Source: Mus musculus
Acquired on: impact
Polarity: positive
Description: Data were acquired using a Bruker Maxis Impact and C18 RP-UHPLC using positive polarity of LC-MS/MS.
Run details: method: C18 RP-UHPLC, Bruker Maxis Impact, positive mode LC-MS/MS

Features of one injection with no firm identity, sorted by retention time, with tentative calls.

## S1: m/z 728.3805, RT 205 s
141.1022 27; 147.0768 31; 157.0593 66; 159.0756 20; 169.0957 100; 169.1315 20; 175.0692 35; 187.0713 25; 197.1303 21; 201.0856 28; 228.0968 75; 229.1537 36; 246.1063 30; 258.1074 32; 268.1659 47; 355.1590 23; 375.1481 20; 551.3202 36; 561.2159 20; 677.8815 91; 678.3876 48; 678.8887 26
By mass alone: 157.0593 C6H9N2O3+, 141.1022 C7H13N2O+. No confident formula. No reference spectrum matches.

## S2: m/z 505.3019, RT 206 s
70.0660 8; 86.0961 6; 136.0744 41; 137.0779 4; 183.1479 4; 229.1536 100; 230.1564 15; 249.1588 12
[M+H]+ of C26H40N4O6; a weak lead is CCC(C)C(NC(=O)C1CCCN1C(=O)C(NC(=O)C(N)Cc1ccc(O)cc1)C(C)CC)C(=O)O or something close to it. (p = 0.53).
Peak formulas, by exact mass: m/z 86.0961 C5H12N+; m/z 136.0744 C8H10NO+; m/z 183.1479 C10H19N2O+; m/z 229.1536 C11H21N2O3+; m/z 249.1588 C14H21N2O2+

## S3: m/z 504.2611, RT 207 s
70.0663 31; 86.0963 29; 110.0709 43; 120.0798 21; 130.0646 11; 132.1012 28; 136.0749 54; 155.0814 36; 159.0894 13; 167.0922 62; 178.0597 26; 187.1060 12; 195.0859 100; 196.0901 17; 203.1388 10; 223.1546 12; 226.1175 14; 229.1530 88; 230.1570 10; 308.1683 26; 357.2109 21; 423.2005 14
By mass alone: 130.0646 C9H8N+, 120.0798 C8H10N+, 86.0963 C5H12N+. No confident formula. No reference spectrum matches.

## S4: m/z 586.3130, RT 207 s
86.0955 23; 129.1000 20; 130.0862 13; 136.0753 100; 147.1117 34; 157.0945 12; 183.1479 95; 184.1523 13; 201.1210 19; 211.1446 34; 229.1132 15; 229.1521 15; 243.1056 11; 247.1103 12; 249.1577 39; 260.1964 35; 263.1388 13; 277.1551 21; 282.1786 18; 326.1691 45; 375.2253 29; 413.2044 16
By mass alone: 136.0753 C8H10NO+, 130.0862 C6H12NO2+, 86.0955 C5H12N+. No confident formula. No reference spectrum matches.

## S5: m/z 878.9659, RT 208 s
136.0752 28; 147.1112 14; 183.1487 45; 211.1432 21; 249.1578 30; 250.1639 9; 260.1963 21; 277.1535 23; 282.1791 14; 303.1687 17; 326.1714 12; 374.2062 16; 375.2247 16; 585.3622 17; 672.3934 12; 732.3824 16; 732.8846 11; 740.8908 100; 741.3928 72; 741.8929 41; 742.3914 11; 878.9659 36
By mass alone: 147.1112 C6H15N2O2+, 136.0752 C8H10NO+. No confident formula. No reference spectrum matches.

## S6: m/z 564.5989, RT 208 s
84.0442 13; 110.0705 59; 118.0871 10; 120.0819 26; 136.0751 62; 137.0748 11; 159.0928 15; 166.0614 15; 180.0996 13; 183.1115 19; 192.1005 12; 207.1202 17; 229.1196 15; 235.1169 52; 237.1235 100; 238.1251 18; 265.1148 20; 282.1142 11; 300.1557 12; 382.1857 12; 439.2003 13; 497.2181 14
By mass alone: 136.0751 C8H10NO+, 84.0442 C4H6NO+. No confident formula. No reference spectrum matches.

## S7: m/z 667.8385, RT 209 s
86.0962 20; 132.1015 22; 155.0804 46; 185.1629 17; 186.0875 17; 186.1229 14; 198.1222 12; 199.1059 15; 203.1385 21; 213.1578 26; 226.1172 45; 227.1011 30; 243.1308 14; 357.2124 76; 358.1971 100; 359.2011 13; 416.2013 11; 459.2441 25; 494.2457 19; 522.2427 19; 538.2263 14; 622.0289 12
By mass alone: 132.1015 C6H14NO2+, 86.0962 C5H12N+. No confident formula. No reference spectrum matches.

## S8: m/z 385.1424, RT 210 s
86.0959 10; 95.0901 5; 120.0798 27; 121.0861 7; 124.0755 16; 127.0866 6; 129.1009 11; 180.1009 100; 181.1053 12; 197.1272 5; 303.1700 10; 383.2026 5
By mass alone: 127.0866 C6H11N2O+, 124.0755 C7H10NO+, 120.0798 C8H10N+, 86.0959 C5H12N+. Ranked ion formulas (unconfirmed): C17H25N2O6S+ 0.27. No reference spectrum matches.

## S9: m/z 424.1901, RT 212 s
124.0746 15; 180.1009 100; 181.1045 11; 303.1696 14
Ranked ion formulas (unconfirmed): C20H30N3O5S+ 0.10. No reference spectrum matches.

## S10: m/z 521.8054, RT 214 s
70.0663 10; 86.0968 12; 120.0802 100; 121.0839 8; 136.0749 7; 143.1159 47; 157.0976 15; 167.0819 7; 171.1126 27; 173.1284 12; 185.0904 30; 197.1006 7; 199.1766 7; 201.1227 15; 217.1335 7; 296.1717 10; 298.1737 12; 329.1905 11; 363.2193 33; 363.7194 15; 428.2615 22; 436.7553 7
By mass alone: 120.0802 C8H10N+, 86.0968 C5H12N+. No confident formula. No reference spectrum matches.

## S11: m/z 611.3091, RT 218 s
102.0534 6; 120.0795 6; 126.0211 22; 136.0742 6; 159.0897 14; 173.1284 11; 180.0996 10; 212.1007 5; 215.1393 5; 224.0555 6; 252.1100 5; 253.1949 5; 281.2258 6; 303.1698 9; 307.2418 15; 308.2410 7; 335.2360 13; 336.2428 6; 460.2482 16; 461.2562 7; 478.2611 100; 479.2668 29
By mass alone: 120.0795 C8H10N+, 102.0534 C4H8NO2+. No confident formula. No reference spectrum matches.

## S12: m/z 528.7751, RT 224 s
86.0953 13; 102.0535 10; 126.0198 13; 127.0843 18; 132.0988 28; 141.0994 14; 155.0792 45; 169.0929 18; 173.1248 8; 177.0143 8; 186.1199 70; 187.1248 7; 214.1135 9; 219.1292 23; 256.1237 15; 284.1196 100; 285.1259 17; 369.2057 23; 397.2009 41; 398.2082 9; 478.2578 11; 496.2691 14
By mass alone: 102.0535 C4H8NO2+, 86.0953 C5H12N+. No confident formula. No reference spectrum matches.

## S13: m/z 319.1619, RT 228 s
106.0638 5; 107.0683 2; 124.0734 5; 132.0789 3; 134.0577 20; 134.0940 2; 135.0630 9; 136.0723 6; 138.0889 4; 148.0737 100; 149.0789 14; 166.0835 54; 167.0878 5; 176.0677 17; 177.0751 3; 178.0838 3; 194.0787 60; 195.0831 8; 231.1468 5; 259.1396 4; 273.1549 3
By mass alone: 106.0638 C7H8N+. Ranked ion formulas (unconfirmed): C12H23N4O6+ 0.16. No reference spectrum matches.

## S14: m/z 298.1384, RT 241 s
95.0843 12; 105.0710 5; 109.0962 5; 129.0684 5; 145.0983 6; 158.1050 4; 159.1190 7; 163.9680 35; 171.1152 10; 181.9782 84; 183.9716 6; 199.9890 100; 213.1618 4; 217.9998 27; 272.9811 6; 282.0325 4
By mass alone: 171.1152 C13H15+, 95.0843 C7H11+. No confident formula. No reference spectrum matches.

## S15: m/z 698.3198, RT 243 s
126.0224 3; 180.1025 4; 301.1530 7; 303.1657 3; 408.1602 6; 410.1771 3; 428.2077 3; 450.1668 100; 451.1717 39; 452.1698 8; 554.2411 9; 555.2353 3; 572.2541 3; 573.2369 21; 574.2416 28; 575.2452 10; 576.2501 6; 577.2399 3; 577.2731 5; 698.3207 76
Likely formula C35H47N5O8S ([M+H]+, ion C35H48N5O8S+). (p = 0.73).
Peak formulas, by exact mass: m/z 450.1668 C21H28N3O6S+; m/z 576.2501 C32H38N3O5S+; m/z 698.3207 C35H48N5O8S+ (precursor)
Chance of each structure for C35H47N5O8S [M+H]+: C=CC1=C(C)C(Cc2[nH]c(Cc3[nH]c(CC4NC(=O)C(CC)=C4C)c(C)c3CCC(=O)O)c(CCC(=O)NCCS(=O)(=O)O)c2C)NC1=O (in silico) (0.15); none of these (0.85)
